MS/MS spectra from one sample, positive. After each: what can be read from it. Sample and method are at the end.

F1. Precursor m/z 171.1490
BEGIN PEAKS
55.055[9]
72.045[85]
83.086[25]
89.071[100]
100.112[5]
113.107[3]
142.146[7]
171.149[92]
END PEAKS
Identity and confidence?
Likely formula C9H18N2O ([M+H]+, ion C9H19N2O+). (p = 0.90). RT 14.7 min.
Annotated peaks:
- m/z 171.149 precursor
- m/z 100.112 C6H14N+
- m/z 89.071 C3H9N2O+
- m/z 83.086 C6H11+
- m/z 72.045 C3H6NO+
- m/z 55.055 C4H7+
Candidates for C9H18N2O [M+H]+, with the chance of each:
- 0.28 3-Cyclohexyl-1,1-dimethylurea, CN(C)C(=O)NC1CCCCC1
- 0.72 none of these

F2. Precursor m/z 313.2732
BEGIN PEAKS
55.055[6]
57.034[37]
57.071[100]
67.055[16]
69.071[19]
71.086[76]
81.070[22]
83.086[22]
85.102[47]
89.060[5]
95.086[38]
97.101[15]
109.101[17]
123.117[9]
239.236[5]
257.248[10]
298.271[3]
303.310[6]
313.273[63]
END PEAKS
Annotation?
Likely the lipid MG 16:0 (C19H38O4, [M+H-H2O]+). (p = 0.84). RT 14.4 min.
Annotated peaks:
- m/z 313.273 precursor
- m/z 257.248 C16H33O2+
- m/z 239.236 C16H31O+
- m/z 123.117 C9H15+
- m/z 109.101 C8H13+
- m/z 97.101 C7H13+
- m/z 95.086 C7H11+
- m/z 85.102 C6H13+
- m/z 83.086 C6H11+
- m/z 81.070 C6H9+
- m/z 71.086 C5H11+
- m/z 69.071 C5H9+
- m/z 67.055 C5H7+
- m/z 57.071 C4H9+
- m/z 57.034 C3H5O+
- m/z 55.055 C4H7+

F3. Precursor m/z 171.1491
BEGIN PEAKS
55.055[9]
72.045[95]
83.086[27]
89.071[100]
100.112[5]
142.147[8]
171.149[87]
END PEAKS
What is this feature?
Likely formula C9H18N2O ([M+H]+, ion C9H19N2O+). (p = 0.90). RT 14.8 min.
Annotated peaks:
- m/z 171.149 precursor
- m/z 100.112 C6H14N+
- m/z 89.071 C3H9N2O+
- m/z 83.086 C6H11+
- m/z 72.045 C3H6NO+
- m/z 55.055 C4H7+
Candidates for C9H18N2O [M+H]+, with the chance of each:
- 0.28 3-Cyclohexyl-1,1-dimethylurea, CN(C)C(=O)NC1CCCCC1
- 0.72 none of these

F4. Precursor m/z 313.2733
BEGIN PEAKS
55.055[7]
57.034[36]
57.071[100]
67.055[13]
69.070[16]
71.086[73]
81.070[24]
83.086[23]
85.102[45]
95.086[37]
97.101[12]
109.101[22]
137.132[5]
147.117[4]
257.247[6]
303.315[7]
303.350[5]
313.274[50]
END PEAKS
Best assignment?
Likely the lipid MG 16:0 (C19H38O4, [M+H-H2O]+). (p = 0.84). RT 14.5 min.
Annotated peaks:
- m/z 313.274 precursor
- m/z 257.247 C16H33O2+
- m/z 137.132 C10H17+
- m/z 109.101 C8H13+
- m/z 97.101 C7H13+
- m/z 95.086 C7H11+
- m/z 85.102 C6H13+
- m/z 83.086 C6H11+
- m/z 81.070 C6H9+
- m/z 71.086 C5H11+
- m/z 69.070 C5H9+
- m/z 67.055 C5H7+
- m/z 57.071 C4H9+
- m/z 57.034 C3H5O+
- m/z 55.055 C4H7+

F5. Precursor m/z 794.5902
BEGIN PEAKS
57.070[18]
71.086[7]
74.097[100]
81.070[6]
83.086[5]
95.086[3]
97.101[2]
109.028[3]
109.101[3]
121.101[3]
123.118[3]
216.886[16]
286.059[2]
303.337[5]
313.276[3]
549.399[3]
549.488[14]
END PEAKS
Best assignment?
Low-mass fragments fit 81.070 C6H9+, 74.097 C4H12N+. No formula scored well. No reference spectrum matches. RT 14.6 min.

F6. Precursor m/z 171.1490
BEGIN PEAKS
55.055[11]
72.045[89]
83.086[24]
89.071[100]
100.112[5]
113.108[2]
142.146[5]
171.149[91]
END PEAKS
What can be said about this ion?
Likely formula C9H18N2O ([M+H]+, ion C9H19N2O+). (p = 0.90). RT 14.5 min.
Annotated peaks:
- m/z 171.149 precursor
- m/z 100.112 C6H14N+
- m/z 89.071 C3H9N2O+
- m/z 83.086 C6H11+
- m/z 72.045 C3H6NO+
- m/z 55.055 C4H7+
Candidates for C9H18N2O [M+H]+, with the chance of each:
- 0.28 3-Cyclohexyl-1,1-dimethylurea, CN(C)C(=O)NC1CCCCC1
- 0.72 none of these

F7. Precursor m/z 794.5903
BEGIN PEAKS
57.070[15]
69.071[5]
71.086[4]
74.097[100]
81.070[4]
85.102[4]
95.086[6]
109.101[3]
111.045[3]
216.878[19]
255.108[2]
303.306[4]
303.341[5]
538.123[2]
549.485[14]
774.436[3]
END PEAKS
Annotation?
Low-mass fragments fit 95.086 C7H11+, 74.097 C4H12N+. No formula scored well. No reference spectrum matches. RT 14.8 min.

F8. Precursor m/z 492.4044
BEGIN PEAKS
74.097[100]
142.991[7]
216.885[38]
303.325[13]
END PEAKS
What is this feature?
Ion formula probably C30H54NO4+. (p = 0.72). RT 14.9 min.
Annotated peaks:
- m/z 74.097 C4H12N+
Candidates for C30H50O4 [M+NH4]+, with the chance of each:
- 0.10 CC(=O)OC1CCC2(C)C(CCC3C2CCC2(C)C(C(C)CCC(=O)OC(C)(C)C)CCC32)C1
- 0.90 none of these

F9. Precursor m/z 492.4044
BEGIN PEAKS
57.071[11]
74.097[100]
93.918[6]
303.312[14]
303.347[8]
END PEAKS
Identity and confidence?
Ion formula probably C30H54NO4+. A better scan would help confirm this. (p = 0.70). RT 14.8 min.
Annotated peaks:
- m/z 74.097 C4H12N+
- m/z 57.071 C4H9+

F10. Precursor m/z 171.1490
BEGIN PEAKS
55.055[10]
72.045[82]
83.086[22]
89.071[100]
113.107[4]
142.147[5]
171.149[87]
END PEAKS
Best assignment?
Likely formula C9H18N2O ([M+H]+, ion C9H19N2O+). (p = 0.90). RT 14.9 min.
Annotated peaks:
- m/z 171.149 precursor
- m/z 113.107 C6H13N2+
- m/z 89.071 C3H9N2O+
- m/z 83.086 C6H11+
- m/z 72.045 C3H6NO+
- m/z 55.055 C4H7+
Candidates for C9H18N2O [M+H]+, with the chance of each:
- 0.28 3-Cyclohexyl-1,1-dimethylurea, CN(C)C(=O)NC1CCCCC1
- 0.72 none of these

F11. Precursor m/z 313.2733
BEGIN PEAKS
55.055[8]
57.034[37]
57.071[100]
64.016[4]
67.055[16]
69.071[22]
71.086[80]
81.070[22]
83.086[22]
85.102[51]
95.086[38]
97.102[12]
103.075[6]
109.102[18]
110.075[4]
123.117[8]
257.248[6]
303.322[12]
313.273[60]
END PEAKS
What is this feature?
Likely the lipid MG 16:0 (C19H38O4, [M+H-H2O]+). (p = 0.84). RT 14.6 min.
Annotated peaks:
- m/z 313.273 precursor
- m/z 257.248 C16H33O2+
- m/z 123.117 C9H15+
- m/z 109.102 C8H13+
- m/z 103.075 C5H11O2+
- m/z 97.102 C7H13+
- m/z 95.086 C7H11+
- m/z 85.102 C6H13+
- m/z 83.086 C6H11+
- m/z 81.070 C6H9+
- m/z 71.086 C5H11+
- m/z 69.071 C5H9+
- m/z 67.055 C5H7+
- m/z 57.071 C4H9+
- m/z 57.034 C3H5O+
- m/z 55.055 C4H7+

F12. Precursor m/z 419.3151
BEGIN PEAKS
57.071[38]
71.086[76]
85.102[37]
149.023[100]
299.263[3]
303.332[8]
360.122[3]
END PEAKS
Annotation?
Low-mass fragments fit 85.102 C6H13+, 71.086 C5H11+. No formula scored well. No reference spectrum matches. RT 14.9 min.

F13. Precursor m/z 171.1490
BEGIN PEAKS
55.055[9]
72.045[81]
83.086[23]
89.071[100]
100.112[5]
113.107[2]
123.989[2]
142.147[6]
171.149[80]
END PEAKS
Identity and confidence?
Likely formula C9H18N2O ([M+H]+, ion C9H19N2O+). (p = 0.90). RT 14.4 min.
Annotated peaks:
- m/z 171.149 precursor
- m/z 100.112 C6H14N+
- m/z 89.071 C3H9N2O+
- m/z 83.086 C6H11+
- m/z 72.045 C3H6NO+
- m/z 55.055 C4H7+
Candidates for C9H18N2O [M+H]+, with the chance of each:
- 0.28 3-Cyclohexyl-1,1-dimethylurea, CN(C)C(=O)NC1CCCCC1
- 0.72 none of these

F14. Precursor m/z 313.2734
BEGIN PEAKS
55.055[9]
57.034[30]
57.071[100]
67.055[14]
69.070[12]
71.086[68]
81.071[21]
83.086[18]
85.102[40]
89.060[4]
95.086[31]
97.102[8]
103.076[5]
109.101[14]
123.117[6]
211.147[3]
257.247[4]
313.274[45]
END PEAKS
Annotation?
Likely the lipid MG 16:0 (C19H38O4, [M+H-H2O]+). (p = 0.84). RT 14.8 min.
Annotated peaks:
- m/z 313.274 precursor
- m/z 123.117 C9H15+
- m/z 109.101 C8H13+
- m/z 103.076 C5H11O2+
- m/z 97.102 C7H13+
- m/z 95.086 C7H11+
- m/z 85.102 C6H13+
- m/z 83.086 C6H11+
- m/z 81.071 C6H9+
- m/z 71.086 C5H11+
- m/z 69.070 C5H9+
- m/z 67.055 C5H7+
- m/z 57.071 C4H9+
- m/z 57.034 C3H5O+
- m/z 55.055 C4H7+

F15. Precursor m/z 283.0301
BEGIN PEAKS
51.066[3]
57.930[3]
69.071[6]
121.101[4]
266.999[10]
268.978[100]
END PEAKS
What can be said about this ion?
Reads as inorganic or metal-containing ion. A better scan would help confirm this. (p = 0.78). RT 14.5 min.

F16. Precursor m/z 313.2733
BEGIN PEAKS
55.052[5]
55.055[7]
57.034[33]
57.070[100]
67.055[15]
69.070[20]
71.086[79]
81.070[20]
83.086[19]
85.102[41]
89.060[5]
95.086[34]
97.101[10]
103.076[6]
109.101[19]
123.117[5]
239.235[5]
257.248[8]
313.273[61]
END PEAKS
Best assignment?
Likely the lipid MG 16:0 (C19H38O4, [M+H-H2O]+). (p = 0.84). RT 14.7 min.
Annotated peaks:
- m/z 313.273 precursor
- m/z 257.248 C16H33O2+
- m/z 123.117 C9H15+
- m/z 109.101 C8H13+
- m/z 103.076 C5H11O2+
- m/z 97.101 C7H13+
- m/z 95.086 C7H11+
- m/z 85.102 C6H13+
- m/z 83.086 C6H11+
- m/z 81.070 C6H9+
- m/z 71.086 C5H11+
- m/z 69.070 C5H9+
- m/z 67.055 C5H7+
- m/z 57.070 C4H9+
- m/z 57.034 C3H5O+
- m/z 55.055 C4H7+

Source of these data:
Organism or sample type: Escherichia coli
MS platform: Q Exactive HF
Preparation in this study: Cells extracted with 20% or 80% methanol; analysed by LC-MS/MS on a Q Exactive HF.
Genotype: cutA knockout
Extract: 80% methanol
Strain: BW25113
Dataset: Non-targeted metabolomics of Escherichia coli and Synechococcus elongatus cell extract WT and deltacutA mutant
Keywords: CutA, PII-like
